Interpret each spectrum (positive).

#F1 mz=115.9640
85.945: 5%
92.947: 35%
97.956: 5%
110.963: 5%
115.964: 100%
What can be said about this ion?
Reads as inorganic or metal-containing ion. A better scan would help confirm this. (p = 0.78). It comes off at 502 s.

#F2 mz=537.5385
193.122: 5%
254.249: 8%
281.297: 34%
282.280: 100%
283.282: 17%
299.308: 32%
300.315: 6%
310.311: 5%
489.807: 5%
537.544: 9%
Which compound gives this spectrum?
Tentatively N-[2-(hexadecanoylamino)ethyl]hexadecanamide, CCCCCCCCCCCCCCCC(=O)NCCNC(=O)CCCCCCCCCCCCCCC or a related isomer (C34H68N2O2, [M+H]+). (p = 0.64). It comes off at 503 s.
Possible structures for C34H68N2O2 [M+H]+ (probability): N-[2-(hexadecanoylamino)ethyl]hexadecanamide, CCCCCCCCCCCCCCCC(=O)NCCNC(=O)CCCCCCCCCCCCCCC 64% | none of these 36%
Peak assignments: 193.122 C12H17O2+ | 254.249 C16H32NO+ | 281.297 C18H37N2+ | 282.280 C18H36NO+ | 299.308 C18H39N2O+ | 310.311 C20H40NO+

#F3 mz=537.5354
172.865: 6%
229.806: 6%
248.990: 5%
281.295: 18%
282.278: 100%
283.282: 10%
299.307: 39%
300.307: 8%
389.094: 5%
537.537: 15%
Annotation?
Likely formula C34H68N2O2 ([M+H]+, ion C34H69N2O2+). A better scan would help confirm this. (p = 0.76). It comes off at 504 s.
Possible structures for C34H68N2O2 [M+H]+ (probability): N-[2-(hexadecanoylamino)ethyl]hexadecanamide, CCCCCCCCCCCCCCCC(=O)NCCNC(=O)CCCCCCCCCCCCCCC 28% | 2-hexyl-N-[2-(2-hexyldecanoylamino)ethyl]decanamide, CCCCCCCCC(CCCCCC)C(=O)NCCNC(=O)C(CCCCCC)CCCCCCCC 3% | none of these 69%
Peak assignments: 281.295 C18H37N2+ | 282.278 C18H36NO+ | 299.307 C18H39N2O+ | 537.537 precursor

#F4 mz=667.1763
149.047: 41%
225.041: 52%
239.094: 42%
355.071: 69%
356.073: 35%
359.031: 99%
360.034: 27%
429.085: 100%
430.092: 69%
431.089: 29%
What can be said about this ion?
Reads as siloxane background ion. (p = 0.95). It comes off at 508 s.

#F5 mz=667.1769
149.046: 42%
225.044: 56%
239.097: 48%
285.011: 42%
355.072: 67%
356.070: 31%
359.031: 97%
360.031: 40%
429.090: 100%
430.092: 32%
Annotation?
Reads as siloxane background ion. (p = 0.95). It comes off at 510 s.

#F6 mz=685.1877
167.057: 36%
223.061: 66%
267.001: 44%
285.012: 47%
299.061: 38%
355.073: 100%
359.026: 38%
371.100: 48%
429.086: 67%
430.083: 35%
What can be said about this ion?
Reads as siloxane background ion. (p = 0.95). It comes off at 511 s.

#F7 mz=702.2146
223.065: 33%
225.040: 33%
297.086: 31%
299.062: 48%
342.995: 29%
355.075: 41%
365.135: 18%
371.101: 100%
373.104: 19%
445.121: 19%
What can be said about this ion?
Reads as siloxane background ion. A better scan would help confirm this. (p = 0.89). It comes off at 512 s.

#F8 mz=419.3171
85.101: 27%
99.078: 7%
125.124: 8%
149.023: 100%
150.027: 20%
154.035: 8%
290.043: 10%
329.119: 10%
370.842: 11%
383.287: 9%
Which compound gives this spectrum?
Likely formula C26H42O4 ([M+H]+, ion C26H43O4+). Class: Benzene and substituted derivatives. (p = 0.83). It comes off at 512 s.
Possible structures for C26H42O4 [M+H]+ (probability): Diisononyl phthalate, CC(C)CCCCCCOC(=O)c1ccccc1C(=O)OCCCCCCC(C)C 18% | Octyl decyl phthalate, CCCCCCCCCCOC(=O)c1ccccc1C(=O)OCCCCCCCC 5% | Bis(3,5,5-trimethylhexyl) phthalate, CC(CCOC(=O)c1ccccc1C(=O)OCCC(C)CC(C)(C)C)CC(C)(C)C 3% | none of these 74%
Peak assignments: 85.101 C6H13+ | 149.023 C8H5O3+

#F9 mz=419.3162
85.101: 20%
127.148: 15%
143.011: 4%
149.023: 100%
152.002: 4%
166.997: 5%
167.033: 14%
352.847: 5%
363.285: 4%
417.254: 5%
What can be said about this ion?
Likely formula C26H42O4 ([M+H]+, ion C26H43O4+). (p = 0.81). It comes off at 513 s.
Possible structures for C26H42O4 [M+H]+ (probability): Diisononyl phthalate, CC(C)CCCCCCOC(=O)c1ccccc1C(=O)OCCCCCCC(C)C 14% | Octyl decyl phthalate, CCCCCCCCCCOC(=O)c1ccccc1C(=O)OCCCCCCCC 5% | CCCC(C)(C)CCCOC(=O)c1ccccc1C(=O)OCCCC(C)CC(C)C 3% | none of these 78%
Peak assignments: 85.101 C6H13+ | 127.148 C9H19+ | 149.023 C8H5O3+ | 167.033 C8H7O4+

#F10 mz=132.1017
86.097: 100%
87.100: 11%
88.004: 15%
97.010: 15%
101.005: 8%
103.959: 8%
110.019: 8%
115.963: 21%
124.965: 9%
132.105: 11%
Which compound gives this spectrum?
Tentatively Leucine, CC(C)CC(N)C(=O)O or a related isomer (C6H13NO2, [M+H]+). A better scan would help confirm this. (p = 0.63). It comes off at 513 s.
Possible structures for C6H13NO2 [M+H]+ (probability): Leucine, CC(C)CC(N)C(=O)O 63% | Isoleucine, CCC(C)C(N)C(=O)O 5% | none of these 32%
Peak assignments: 86.097 C5H12N+ loss of CH2O2

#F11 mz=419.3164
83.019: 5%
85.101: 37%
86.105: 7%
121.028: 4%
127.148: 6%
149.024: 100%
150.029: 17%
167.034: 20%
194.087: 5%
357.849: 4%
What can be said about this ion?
Likely formula C26H42O4 ([M+H]+, ion C26H43O4+). (p = 0.86). It comes off at 514 s.
Possible structures for C26H42O4 [M+H]+ (probability): Di(2,6-dimethyl-4-heptyl) phthalate, CC(C)CC(CC(C)C)OC(=O)c1ccccc1C(=O)OC(CC(C)C)CC(C)C 15% | Diisononyl phthalate, CC(C)CCCCCCOC(=O)c1ccccc1C(=O)OCCCCCCC(C)C 7% | Dinonyl phthalate, CCCCCCCCCOC(=O)c1ccccc1C(=O)OCCCCCCCCC 3% | none of these 75%
Peak assignments: 85.101 C6H13+ | 121.028 C7H5O2+ | 127.148 C9H19+ | 149.024 C8H5O3+ | 167.034 C8H7O4+

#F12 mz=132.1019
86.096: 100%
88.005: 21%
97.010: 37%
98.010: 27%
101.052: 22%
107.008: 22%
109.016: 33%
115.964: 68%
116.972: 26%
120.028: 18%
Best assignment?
Likely formula C6H13NO2 ([M+H]+, ion C6H14NO2+). Much of the strong signal is not assigned to this ion. It comes off at 514 s.

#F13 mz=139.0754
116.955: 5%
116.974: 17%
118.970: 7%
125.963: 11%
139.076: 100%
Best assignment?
Best ion formula, uncertain: C8H11O2+. A better scan would help confirm this. It comes off at 514 s.

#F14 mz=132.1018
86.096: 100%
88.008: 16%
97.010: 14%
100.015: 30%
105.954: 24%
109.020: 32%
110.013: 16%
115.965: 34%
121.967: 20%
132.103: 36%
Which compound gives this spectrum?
Likely formula C6H13NO2 ([M+H]+, ion C6H14NO2+). Much of the strong signal is not assigned to this ion. It comes off at 515 s.

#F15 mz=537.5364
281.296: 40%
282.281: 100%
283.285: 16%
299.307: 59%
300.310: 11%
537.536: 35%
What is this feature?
Tentatively N-[2-(hexadecanoylamino)ethyl]hexadecanamide, CCCCCCCCCCCCCCCC(=O)NCCNC(=O)CCCCCCCCCCCCCCC or a related isomer (C34H68N2O2, [M+H]+). (p = 0.68). It comes off at 519 s.
Possible structures for C34H68N2O2 [M+H]+ (probability): N-[2-(hexadecanoylamino)ethyl]hexadecanamide, CCCCCCCCCCCCCCCC(=O)NCCNC(=O)CCCCCCCCCCCCCCC 68% | none of these 32%
Peak assignments: 281.296 C18H37N2+ | 282.281 C18H36NO+ | 299.307 C18H39N2O+ | 537.536 precursor

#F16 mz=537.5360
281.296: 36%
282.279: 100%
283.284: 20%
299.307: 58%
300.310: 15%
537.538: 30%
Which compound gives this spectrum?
Tentatively N-[2-(hexadecanoylamino)ethyl]hexadecanamide, CCCCCCCCCCCCCCCC(=O)NCCNC(=O)CCCCCCCCCCCCCCC or a related isomer (C34H68N2O2, [M+H]+). Class: Fatty Acyls. (p = 0.68). It comes off at 520 s.
Possible structures for C34H68N2O2 [M+H]+ (probability): N-[2-(hexadecanoylamino)ethyl]hexadecanamide, CCCCCCCCCCCCCCCC(=O)NCCNC(=O)CCCCCCCCCCCCCCC 68% | none of these 32%
Peak assignments: 281.296 C18H37N2+ | 282.279 C18H36NO+ | 299.307 C18H39N2O+ | 537.538 precursor

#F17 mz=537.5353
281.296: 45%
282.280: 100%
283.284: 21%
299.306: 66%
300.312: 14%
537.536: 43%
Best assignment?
Tentatively N-[2-(hexadecanoylamino)ethyl]hexadecanamide, CCCCCCCCCCCCCCCC(=O)NCCNC(=O)CCCCCCCCCCCCCCC or a related isomer (C34H68N2O2, [M+H]+). Class: Fatty Acyls. (p = 0.68). It comes off at 521 s.
Possible structures for C34H68N2O2 [M+H]+ (probability): N-[2-(hexadecanoylamino)ethyl]hexadecanamide, CCCCCCCCCCCCCCCC(=O)NCCNC(=O)CCCCCCCCCCCCCCC 68% | none of these 32%
Peak assignments: 281.296 C18H37N2+ | 282.280 C18H36NO+ | 299.306 C18H39N2O+ | 537.536 precursor

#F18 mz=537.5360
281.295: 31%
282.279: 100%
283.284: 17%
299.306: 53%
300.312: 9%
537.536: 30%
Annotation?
Tentatively N-[2-(hexadecanoylamino)ethyl]hexadecanamide, CCCCCCCCCCCCCCCC(=O)NCCNC(=O)CCCCCCCCCCCCCCC or a related isomer (C34H68N2O2, [M+H]+). (p = 0.68). It comes off at 522 s.
Possible structures for C34H68N2O2 [M+H]+ (probability): N-[2-(hexadecanoylamino)ethyl]hexadecanamide, CCCCCCCCCCCCCCCC(=O)NCCNC(=O)CCCCCCCCCCCCCCC 68% | none of these 32%
Peak assignments: 281.295 C18H37N2+ | 282.279 C18H36NO+ | 299.306 C18H39N2O+ | 537.536 precursor

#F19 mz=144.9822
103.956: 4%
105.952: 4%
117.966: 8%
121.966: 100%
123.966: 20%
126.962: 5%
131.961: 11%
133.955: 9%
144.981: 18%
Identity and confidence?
Reads as inorganic or metal-containing ion. (p = 0.80). It comes off at 530 s.

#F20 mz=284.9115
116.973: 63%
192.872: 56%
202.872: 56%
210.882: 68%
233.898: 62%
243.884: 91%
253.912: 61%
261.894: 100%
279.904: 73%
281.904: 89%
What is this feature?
Reads as inorganic or metal-containing ion. A better scan would help confirm this. (p = 0.78). It comes off at 531 s.

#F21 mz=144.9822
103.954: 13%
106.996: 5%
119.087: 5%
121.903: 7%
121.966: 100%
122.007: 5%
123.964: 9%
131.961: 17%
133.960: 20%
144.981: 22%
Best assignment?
Reads as inorganic or metal-containing ion. A better scan would help confirm this. (p = 0.77). It comes off at 532 s.

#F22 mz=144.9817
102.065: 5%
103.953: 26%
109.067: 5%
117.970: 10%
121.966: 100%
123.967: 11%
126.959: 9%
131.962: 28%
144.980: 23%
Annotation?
Reads as inorganic or metal-containing ion. (p = 0.80). It comes off at 532 s.

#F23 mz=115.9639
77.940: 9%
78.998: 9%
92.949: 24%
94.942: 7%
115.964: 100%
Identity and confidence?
Reads as inorganic or metal-containing ion. A better scan would help confirm this. (p = 0.74). It comes off at 533 s.

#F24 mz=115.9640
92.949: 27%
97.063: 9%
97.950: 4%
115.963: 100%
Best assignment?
Reads as inorganic or metal-containing ion. A better scan would help confirm this. (p = 0.68). It comes off at 535 s.

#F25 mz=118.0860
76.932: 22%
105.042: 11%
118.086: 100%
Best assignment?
Best ion formula, uncertain: C5H12NO2+. A better scan would help confirm this. It comes off at 538 s.

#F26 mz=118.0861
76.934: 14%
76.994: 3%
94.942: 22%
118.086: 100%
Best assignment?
Best ion formula, uncertain: C5H12NO2+. It comes off at 543 s.

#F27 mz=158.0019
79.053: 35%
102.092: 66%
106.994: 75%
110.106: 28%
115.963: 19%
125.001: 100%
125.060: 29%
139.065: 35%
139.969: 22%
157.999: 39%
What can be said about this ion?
No formula scored well. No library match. It comes off at 544 s.

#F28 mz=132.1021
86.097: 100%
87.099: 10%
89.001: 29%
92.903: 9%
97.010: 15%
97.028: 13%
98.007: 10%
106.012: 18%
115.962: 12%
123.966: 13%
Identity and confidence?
Likely formula C6H13NO2 ([M+H]+, ion C6H14NO2+). It comes off at 545 s.

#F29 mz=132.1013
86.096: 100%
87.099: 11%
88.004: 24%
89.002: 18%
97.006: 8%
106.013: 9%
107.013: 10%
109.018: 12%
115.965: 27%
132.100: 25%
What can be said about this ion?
Ion formula C6H14NO2+; adduct and structure open. A better scan would help confirm this. It comes off at 547 s.

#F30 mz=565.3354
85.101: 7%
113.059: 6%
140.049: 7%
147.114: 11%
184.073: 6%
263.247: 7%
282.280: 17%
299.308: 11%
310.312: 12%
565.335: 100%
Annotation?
Small ions: 85.101 C6H13+. No formula scored well. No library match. It comes off at 548 s.

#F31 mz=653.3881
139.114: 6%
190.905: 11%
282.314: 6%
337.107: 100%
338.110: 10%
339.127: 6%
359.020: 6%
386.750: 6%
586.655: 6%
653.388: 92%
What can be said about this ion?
Best ion formula, uncertain: C35H57O11+. A better scan would help confirm this. (p = 0.69). It comes off at 548 s.
Peak assignments: 337.107 C20H17O5+ | 339.127 C13H23O10+ | 653.388 precursor

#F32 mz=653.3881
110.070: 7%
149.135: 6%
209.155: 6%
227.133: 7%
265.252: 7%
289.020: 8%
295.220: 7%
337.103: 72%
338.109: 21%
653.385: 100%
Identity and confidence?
Best ion formula, uncertain: C35H57O11+. A better scan would help confirm this. It comes off at 549 s.

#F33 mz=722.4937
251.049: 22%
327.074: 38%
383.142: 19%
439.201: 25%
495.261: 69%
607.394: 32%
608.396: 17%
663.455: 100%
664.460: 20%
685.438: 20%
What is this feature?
Best ion formula, uncertain: C44H69NO5P+. (p = 0.58). It comes off at 553 s.
Peak assignments: 439.201 C26H32O4P+ | 607.394 C38H56O4P+ | 608.396 C38H57O4P+• | 663.455 C42H64O4P+ loss of C2H5NO

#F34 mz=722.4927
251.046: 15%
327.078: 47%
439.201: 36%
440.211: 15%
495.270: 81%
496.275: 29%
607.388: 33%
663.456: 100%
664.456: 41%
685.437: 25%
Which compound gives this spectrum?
Best ion formula, uncertain: C44H69NO5P+. (p = 0.58). It comes off at 553 s.
Peak assignments: 251.046 C12H12O4P+ | 327.078 C18H16O4P+ | 439.201 C26H32O4P+ | 440.211 C26H33O4P+• | 495.270 C30H40O4P+ | 607.388 C38H56O4P+ | 663.456 C42H64O4P+ loss of C2H5NO

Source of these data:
Instrument: maXis
Run type: blank
Project: CMI - UVA Fecal Metabolomics 10.11.2018
MassIVE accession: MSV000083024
